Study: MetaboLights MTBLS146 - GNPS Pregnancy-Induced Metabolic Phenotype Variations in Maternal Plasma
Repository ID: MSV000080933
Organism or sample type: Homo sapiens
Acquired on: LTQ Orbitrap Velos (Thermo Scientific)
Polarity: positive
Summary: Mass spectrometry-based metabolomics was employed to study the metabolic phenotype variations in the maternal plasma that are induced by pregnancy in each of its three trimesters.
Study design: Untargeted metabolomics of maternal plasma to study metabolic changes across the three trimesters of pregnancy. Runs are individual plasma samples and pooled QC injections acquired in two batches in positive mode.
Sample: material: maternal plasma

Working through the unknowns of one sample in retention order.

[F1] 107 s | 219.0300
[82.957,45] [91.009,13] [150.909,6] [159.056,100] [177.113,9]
Likely inorganic or metal-containing ion. This scan alone may not settle the call.

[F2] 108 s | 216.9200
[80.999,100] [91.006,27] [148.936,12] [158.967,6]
Likely inorganic or metal-containing ion. This scan alone may not settle the call.

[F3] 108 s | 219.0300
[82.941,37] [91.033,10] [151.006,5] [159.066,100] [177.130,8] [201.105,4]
Likely inorganic or metal-containing ion. This scan alone may not settle the call.
